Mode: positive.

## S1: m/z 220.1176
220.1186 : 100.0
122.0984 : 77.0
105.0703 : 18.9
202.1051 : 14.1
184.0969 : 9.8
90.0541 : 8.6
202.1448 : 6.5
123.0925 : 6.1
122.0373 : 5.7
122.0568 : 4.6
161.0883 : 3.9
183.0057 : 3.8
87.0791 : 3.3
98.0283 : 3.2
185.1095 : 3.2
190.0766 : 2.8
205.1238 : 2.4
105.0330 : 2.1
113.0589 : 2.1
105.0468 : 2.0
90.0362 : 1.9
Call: Mass differences fit 2 H2O to 184.0969. Fragments with one fitting formula: 123.0925 C7H11N2+, 90.0541 C3H8NO2+. Formula: undetermined. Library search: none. Retention time: 0.9 min.

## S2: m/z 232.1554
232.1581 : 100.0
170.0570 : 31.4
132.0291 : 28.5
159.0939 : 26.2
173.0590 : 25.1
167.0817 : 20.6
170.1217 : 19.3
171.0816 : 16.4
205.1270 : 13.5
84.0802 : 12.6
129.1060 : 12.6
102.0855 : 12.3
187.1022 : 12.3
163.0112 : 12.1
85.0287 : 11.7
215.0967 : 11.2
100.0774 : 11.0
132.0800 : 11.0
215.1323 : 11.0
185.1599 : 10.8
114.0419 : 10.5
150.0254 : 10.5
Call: Fragments with one fitting formula: 100.0774 C5H10NO+, 84.0802 C5H10N+. Commonly read as 84.0802 (lysine or pipecolate immonium), though other structures fit. Formula: undetermined. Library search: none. Retention time: 0.9 min.

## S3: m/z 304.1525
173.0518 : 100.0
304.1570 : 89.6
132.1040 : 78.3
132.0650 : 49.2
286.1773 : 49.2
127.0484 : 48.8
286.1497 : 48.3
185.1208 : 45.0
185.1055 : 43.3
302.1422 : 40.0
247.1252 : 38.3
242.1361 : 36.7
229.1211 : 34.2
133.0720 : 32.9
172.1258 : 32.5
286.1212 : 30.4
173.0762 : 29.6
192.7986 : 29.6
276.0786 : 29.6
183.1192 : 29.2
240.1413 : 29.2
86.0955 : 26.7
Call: Mass differences fit C2H5NO2 to 229.1211. Fragments with one fitting formula: 132.0650 C5H10NO3+, 86.0955 C5H12N+. Commonly read as 86.0955 (leucine or isoleucine immonium), though other structures fit. Formula: undetermined. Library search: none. Retention time: 0.8 min.

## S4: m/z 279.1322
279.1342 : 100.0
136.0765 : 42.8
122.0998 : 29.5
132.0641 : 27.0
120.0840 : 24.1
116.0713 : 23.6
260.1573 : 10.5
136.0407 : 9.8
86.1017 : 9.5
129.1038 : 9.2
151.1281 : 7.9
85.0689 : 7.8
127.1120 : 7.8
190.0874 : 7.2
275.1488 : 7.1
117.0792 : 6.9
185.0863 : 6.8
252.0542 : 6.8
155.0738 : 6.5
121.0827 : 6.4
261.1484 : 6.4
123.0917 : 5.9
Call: Mass differences fit C6H10O5 to 117.0792. Fragments with one fitting formula: 132.0641 C5H10NO3+, 129.1038 C6H13N2O+, 116.0713 C5H10NO2+. Formula: undetermined. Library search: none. Retention time: 0.8 min.

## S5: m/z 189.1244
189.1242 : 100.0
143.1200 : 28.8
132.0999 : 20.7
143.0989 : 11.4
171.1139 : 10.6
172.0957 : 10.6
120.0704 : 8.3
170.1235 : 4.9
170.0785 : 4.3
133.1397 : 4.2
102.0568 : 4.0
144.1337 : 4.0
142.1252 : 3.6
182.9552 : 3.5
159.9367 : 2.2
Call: C8H17N2O3+; most likely C8H16N2O3 as [M+H]+. No structure assigned. Retention time: 0.8 min.

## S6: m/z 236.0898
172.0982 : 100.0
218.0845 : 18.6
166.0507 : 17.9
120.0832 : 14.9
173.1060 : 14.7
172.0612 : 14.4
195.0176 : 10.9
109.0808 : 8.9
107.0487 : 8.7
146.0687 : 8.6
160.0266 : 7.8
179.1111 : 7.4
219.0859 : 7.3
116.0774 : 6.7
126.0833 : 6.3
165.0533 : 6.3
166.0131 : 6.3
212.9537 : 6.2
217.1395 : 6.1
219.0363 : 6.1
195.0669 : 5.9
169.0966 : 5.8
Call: Candidate ion formulas, none certain: C12H14NO4+ (38% of fragment height). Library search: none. Retention time: 0.8 min.

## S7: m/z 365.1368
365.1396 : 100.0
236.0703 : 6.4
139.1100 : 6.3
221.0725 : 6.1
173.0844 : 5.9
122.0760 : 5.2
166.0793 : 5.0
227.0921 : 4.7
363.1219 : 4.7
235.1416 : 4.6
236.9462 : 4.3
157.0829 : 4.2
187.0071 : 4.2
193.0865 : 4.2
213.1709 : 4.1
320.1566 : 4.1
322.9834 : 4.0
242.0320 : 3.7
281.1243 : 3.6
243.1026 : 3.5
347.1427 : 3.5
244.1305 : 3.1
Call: Ion formula C20H22NaO5+; adduct and structure open. Another ion of the same compound would help confirm this. Retention time: 0.9 min.

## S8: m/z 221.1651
122.0976 : 100.0 C8H12N+ (C5H9NO lost)
105.0699 : 37.5 C8H9+ (C5H12N2O lost)
122.0588 : 7.5 C7H8NO+ (C6H13N lost)
123.0969 : 6.9
202.1119 : 3.5
202.0909 : 3.3
120.0811 : 3.2
106.0732 : 2.9
184.0958 : 2.6
100.0762 : 2.3
221.1689 : 2.3
105.0382 : 2.1
203.1085 : 2.1
Call: C13H21N2O+; most likely C13H20N2O as [M+H]+. No structure assigned. Retention time: 0.8 min.

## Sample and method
Source given for the study: environmental samples
Acquired on: maXis
Treatment: cadaver decomposition
Setting: semi-arid steppe facility
Method: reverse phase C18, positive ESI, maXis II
Material: soil swab near human cadaver
Title: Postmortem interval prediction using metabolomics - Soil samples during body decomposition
